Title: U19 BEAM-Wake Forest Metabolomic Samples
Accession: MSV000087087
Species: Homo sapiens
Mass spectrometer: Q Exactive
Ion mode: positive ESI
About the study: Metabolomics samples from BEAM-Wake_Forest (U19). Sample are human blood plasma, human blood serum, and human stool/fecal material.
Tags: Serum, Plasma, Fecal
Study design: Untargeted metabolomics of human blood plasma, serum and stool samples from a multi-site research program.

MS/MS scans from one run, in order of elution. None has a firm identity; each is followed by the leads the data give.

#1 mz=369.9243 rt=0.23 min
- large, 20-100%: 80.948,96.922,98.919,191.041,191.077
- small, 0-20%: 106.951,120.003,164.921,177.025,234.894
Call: Likely inorganic or metal-containing ion.

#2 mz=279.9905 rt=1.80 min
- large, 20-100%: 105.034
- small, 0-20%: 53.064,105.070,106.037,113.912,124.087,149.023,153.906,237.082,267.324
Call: No confident formula. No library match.

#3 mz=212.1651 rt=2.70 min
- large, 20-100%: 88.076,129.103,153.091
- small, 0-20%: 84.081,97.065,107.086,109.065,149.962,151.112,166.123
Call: Precursor loses C2H6O to 166.123, C3H9N to 153.091. Fragments with one fitting formula: 166.123 C10H16NO+, 153.091 C9H13O2+, 151.112 C10H15O+, 109.065 C7H9O+, 107.086 C8H11+, 97.065 C6H9O+, 88.076 C4H10NO+, 84.081 C5H10N+. No confident formula. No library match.

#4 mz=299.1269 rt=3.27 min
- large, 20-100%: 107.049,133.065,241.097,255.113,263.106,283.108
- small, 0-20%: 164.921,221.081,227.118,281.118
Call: Precursor loses H2O to 281.118, 2 H2O to 263.106. Fragments with one fitting formula: 107.049 C7H7O+. No confident formula. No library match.

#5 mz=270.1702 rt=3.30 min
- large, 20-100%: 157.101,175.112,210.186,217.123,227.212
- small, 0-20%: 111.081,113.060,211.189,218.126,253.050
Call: Best ion formula, uncertain: C14H24NO4+.
Annotated peaks: 217.123 = C14H17O2+ (loss of 2 H2O + NH3); 175.112 = C12H15O+ (loss of C2H9NO3); 157.101 = C12H13+; 113.060 = C6H9O2+; 111.081 = C7H11O+

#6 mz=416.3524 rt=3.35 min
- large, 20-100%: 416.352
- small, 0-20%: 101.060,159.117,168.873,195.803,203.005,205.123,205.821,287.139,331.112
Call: Best ion formula, uncertain: C27H46NO2+.

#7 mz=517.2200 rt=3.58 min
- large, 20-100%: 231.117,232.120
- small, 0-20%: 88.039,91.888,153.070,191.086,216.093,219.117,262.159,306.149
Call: Fragments with one fitting formula: 88.039 C3H6NO2+. No confident formula. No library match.

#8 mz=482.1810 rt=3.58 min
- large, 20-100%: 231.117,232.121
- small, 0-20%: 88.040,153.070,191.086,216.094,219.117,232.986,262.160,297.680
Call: Fragments with one fitting formula: 153.070 C12H9+, 88.040 C3H6NO2+. No confident formula. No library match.

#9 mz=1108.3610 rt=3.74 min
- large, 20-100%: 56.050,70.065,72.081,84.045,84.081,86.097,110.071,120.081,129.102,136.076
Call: Fragments with one fitting formula: 136.076 C8H10NO+, 129.102 C6H13N2O+, 120.081 C8H10N+, 110.071 C5H8N3+, 86.097 C5H12N+, 84.081 C5H10N+, 84.045 C4H6NO+, 72.081 C4H10N+, 70.065 C4H8N+, 56.050 C3H6N+. Possible markers: 136.076 (tyrosine immonium), 120.081 (phenylalanine immonium), 110.071 (histidine immonium). No confident formula. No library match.

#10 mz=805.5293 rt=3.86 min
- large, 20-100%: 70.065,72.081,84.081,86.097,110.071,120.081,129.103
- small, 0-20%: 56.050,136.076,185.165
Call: Fragments with one fitting formula: 136.076 C8H10NO+, 129.103 C6H13N2O+, 120.081 C8H10N+, 110.071 C5H8N3+, 86.097 C5H12N+, 84.081 C5H10N+, 72.081 C4H10N+, 70.065 C4H8N+, 56.050 C3H6N+. Possible markers: 120.081 (phenylalanine immonium), 110.071 (histidine immonium), 86.097 (leucine or isoleucine immonium). No confident formula. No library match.

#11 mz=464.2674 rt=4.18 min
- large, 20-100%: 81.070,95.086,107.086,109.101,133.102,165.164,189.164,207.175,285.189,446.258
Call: Precursor loses H2O to 446.258. Fragments with one fitting formula: 165.164 C12H21+, 133.102 C10H13+, 109.101 C8H13+, 107.086 C8H11+, 95.086 C7H11+, 81.070 C6H9+. No confident formula. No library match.

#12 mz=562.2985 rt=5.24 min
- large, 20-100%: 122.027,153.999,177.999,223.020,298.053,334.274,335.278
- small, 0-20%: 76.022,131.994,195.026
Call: No confident formula. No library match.

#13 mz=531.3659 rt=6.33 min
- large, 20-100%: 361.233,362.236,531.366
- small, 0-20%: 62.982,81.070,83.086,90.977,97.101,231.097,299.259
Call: Best ion formula, uncertain: C30H52NaO6+.
